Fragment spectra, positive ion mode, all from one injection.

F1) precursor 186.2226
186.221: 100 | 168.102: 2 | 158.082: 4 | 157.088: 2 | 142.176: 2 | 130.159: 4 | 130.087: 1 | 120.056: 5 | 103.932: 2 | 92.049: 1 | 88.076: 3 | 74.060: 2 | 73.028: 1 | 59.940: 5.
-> Losses from the precursor: C4H8 to 130.159. Fragments with one fitting formula: 130.159 C8H20N+.

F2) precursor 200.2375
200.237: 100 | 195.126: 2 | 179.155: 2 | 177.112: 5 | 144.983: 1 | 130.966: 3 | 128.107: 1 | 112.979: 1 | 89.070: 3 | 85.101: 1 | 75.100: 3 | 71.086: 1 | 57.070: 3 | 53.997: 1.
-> Ion formula probably C13H30N+.

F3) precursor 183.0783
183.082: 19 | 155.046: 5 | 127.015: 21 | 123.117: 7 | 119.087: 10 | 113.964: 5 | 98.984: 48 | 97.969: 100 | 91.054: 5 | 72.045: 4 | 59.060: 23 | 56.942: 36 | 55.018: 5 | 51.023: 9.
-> Ion formula probably C6H16O4P+. Some main peaks are unassigned, so the spectrum may be mixed.

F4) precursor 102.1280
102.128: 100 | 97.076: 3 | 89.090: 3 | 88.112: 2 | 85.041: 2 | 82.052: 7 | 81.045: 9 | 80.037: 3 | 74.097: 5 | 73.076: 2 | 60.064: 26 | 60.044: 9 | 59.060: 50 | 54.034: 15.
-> Ion formula probably C6H16N+.

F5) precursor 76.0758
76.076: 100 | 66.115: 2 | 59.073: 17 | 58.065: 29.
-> Likely Trimethylamine N-oxide, C[N+](C)(C)[O-] (C3H9NO, [M+H]+). Likely class: Organonitrogen compounds.
Peak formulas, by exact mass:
76.076: C3H10NO+ precursor
58.065: C3H8N+ loss of H2O
Candidates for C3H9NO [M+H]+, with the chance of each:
Trimethylamine N-oxide, C[N+](C)(C)[O-]: 0.90
none of these: 0.10

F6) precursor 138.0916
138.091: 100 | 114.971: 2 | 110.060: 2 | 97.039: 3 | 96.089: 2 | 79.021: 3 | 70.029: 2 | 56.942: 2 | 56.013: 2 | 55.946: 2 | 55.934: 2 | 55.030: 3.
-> Ion C8H12NO+, likely [M+H]+ of C8H11NO; structure open.

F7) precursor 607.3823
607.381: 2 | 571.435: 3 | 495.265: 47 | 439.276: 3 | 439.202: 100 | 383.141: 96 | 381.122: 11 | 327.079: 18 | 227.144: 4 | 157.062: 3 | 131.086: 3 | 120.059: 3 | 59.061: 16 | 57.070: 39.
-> Fragments with one fitting formula: 59.061 C2H7N2+, 57.070 C4H9+.

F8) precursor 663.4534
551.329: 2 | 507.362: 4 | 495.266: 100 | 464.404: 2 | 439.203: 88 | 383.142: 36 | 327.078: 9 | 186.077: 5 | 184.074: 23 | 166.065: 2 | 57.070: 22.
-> Likely Tris(2,4-di-tert-butylphenyl)phosphate, CC(C)(C)c1ccc(OP(=O)(Oc2ccc(C(C)(C)C)cc2C(C)(C)C)Oc2ccc(C(C)(C)C)cc2C(C)(C)C)c(C(C)(C)C)c1 (C42H63O4P, [M+H]+). Likely class: Organic phosphoric acids and derivatives.
Peak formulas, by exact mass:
495.266: C30H40O4P+
439.203: C26H32O4P+
383.142: C22H24O4P+
327.078: C18H16O4P+
57.070: C4H9+
Candidates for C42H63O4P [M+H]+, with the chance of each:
Tris(2,4-di-tert-butylphenyl)phosphate, CC(C)(C)c1ccc(OP(=O)(Oc2ccc(C(C)(C)C)cc2C(C)(C)C)Oc2ccc(C(C)(C)C)cc2C(C)(C)C)c(C(C)(C)C)c1: 0.78
none of these: 0.22

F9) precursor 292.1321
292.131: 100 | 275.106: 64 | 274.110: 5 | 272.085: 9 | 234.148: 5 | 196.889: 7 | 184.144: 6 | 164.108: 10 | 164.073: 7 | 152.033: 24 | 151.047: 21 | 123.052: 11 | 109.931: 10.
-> Losses from the precursor: NH3 to 275.106. Fragments with one fitting formula: 164.108 C10H14NO+.

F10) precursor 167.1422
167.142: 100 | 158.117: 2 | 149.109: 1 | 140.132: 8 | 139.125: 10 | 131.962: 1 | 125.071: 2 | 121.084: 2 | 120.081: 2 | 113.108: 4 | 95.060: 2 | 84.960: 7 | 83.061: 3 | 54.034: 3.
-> Losses from the precursor: HCN to 140.132. Fragments with one fitting formula: 95.060 C5H7N2+.

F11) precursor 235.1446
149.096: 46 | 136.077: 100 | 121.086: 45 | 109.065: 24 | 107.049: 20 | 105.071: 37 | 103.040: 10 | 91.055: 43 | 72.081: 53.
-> Composition C13H19N2O2+; not identified further.

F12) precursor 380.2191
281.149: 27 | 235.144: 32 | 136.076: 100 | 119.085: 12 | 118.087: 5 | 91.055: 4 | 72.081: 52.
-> [M+H]+ of C19H29N3O5; a weak lead is Tyr-Val-Val, CC(C)C(NC(=O)C(NC(=O)C(N)Cc1ccc(O)cc1)C(C)C)C(=O)O or something close to it.
Peak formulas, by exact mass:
281.149: C14H21N2O4+ loss of C5H9NO
235.144: C13H19N2O2+
136.076: C8H10NO+
119.085: C9H11+
118.087: C5H12NO2+
72.081: C4H10N+
Candidates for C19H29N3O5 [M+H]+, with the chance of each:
Val-tyr-val, CC(C)C(N)C(=O)NC(Cc1ccc(O)cc1)C(=O)NC(C(=O)O)C(C)C: 0.23
Tyr-Val-Val, CC(C)C(NC(=O)C(NC(=O)C(N)Cc1ccc(O)cc1)C(C)C)C(=O)O: 0.07
none of these: 0.70

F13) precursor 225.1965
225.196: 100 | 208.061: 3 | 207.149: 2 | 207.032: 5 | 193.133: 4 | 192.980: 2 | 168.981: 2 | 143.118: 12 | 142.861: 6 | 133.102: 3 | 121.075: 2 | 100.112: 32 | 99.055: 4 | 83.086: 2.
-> Likely Dicyclohexylurea, O=C(NC1CCCCC1)NC1CCCCC1 (C13H24N2O, [M+H]+). Likely class: Organic carbonic acids and derivatives.
Peak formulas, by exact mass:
225.196: C13H25N2O+ precursor
143.118: C7H15N2O+ loss of C6H10
133.102: C10H13+ loss of C3H12N2O
121.075: C7H9N2+
100.112: C6H14N+
99.055: C4H7N2O+
83.086: C6H11+
Candidates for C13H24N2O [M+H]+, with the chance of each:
Dicyclohexylurea, O=C(NC1CCCCC1)NC1CCCCC1: 0.84
none of these: 0.16

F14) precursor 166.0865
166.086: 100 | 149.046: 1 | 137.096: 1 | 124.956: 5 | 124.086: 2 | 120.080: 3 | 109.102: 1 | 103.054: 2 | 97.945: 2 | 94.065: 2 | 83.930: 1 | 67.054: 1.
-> Composition C9H12NO2+; not identified further.

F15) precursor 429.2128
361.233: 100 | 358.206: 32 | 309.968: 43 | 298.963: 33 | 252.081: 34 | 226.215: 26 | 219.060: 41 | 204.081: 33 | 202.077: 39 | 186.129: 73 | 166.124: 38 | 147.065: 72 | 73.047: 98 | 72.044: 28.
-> Fragments with one fitting formula: 72.044 C3H6NO+.

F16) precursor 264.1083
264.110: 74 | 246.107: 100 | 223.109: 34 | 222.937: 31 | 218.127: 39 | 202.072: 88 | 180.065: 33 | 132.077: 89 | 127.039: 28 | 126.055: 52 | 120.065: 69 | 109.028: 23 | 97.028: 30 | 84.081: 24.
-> Fragments with one fitting formula: 126.055 C6H8NO2+, 120.065 C4H10NO3+, 84.081 C5H10N+.

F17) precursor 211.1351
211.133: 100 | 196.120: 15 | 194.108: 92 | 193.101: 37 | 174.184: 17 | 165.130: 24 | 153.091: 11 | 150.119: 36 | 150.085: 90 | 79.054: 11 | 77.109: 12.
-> Losses from the precursor: NH3 to 194.108. Fragments with one fitting formula: 153.091 C9H13O2+.

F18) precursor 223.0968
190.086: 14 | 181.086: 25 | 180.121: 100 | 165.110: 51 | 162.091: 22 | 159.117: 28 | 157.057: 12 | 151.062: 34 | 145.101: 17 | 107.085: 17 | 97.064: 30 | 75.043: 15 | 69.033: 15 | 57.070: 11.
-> Ion formula probably C12H15O4+.

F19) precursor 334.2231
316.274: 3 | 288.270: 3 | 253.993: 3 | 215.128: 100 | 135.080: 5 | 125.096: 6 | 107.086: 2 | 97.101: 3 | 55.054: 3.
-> Ranked ion formulas (unconfirmed): C16H32NO6+ 0.71. Under C16H32NO6+: peaks explained: 215.128 C11H19O4+, 135.080 C9H11O+, 125.096 C8H13O+.

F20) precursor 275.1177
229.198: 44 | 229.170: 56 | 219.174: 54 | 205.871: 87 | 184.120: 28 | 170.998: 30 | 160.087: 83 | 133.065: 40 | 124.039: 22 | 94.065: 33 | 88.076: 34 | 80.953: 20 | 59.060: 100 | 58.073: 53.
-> Fragments with one fitting formula: 124.039 C6H6NO2+, 94.065 C6H8N+, 88.076 C4H10NO+, 59.060 C2H7N2+.

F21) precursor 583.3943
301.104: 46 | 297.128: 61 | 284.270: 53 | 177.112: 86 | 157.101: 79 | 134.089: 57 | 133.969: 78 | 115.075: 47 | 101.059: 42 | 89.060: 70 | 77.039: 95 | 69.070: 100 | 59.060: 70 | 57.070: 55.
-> Fragments with one fitting formula: 157.101 C12H13+, 115.075 C6H11O2+, 89.060 C4H9O2+, 77.039 C6H5+, 69.070 C5H9+, 59.060 C2H7N2+, 57.070 C4H9+.

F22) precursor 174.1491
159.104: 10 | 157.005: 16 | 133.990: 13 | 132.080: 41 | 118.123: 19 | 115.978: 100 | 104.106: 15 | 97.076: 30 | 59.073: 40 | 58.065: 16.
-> Ion C9H20NO2+, likely [M+H]+ of C9H19NO2; structure open.

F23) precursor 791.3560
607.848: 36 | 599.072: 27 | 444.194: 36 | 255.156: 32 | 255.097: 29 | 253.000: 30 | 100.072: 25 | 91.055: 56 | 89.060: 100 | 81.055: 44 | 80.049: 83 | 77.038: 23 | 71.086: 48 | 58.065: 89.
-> Fragments with one fitting formula: 91.055 C7H7+, 89.060 C4H9O2+, 80.049 C5H6N+, 77.038 C6H5+, 71.086 C5H11+, 58.065 C3H8N+.

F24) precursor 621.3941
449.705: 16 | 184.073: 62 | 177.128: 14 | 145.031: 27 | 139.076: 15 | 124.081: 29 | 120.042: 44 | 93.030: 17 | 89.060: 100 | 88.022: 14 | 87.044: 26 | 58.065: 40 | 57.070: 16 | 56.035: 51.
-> Fragments with one fitting formula: 89.060 C4H9O2+, 87.044 C4H7O2+, 58.065 C3H8N+, 57.070 C4H9+.

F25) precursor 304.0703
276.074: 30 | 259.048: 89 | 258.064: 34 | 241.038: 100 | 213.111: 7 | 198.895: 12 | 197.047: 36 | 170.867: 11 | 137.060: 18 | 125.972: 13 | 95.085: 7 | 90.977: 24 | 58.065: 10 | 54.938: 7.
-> Ranked ion formulas (unconfirmed): C11H15ClN3O5+ 0.14. Losses from the precursor: CH3NO to 259.048, CH2O2 to 258.064. Fragments with one fitting formula: 137.060 C8H9O2+, 95.085 C7H11+, 58.065 C3H8N+.

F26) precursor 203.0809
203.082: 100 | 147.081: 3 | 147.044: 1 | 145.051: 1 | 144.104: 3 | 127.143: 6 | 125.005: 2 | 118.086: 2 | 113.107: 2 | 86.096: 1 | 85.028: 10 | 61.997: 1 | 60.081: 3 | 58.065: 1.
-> Fragments with one fitting formula: 145.051 C7H5N4+, 85.028 C4H5O2+, 60.081 C3H10N+.

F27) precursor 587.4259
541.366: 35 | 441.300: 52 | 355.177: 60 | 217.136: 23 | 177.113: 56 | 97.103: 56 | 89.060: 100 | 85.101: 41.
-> Fragments with one fitting formula: 89.060 C4H9O2+, 85.101 C6H13+.

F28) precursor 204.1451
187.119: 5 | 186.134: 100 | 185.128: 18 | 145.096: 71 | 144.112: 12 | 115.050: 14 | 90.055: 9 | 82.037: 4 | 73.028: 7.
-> Ranked ion formulas (unconfirmed): C7H18N5O2+ 0.67. Top candidate: [M+H]+ of C7H17N5O2. Under C7H18N5O2+: main product ions: 187.119 C7H15N4O2+, 186.134 C7H16N5O+, 145.096 C6H13N2O2+, 115.050 C4H7N2O2+, 90.055 C3H8NO2+, 73.028 C3H5O2+. Losses from the precursor: H2O to 186.134.

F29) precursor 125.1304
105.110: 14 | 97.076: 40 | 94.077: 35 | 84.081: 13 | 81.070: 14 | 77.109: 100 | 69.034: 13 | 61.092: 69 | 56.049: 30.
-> No confident match or formula.
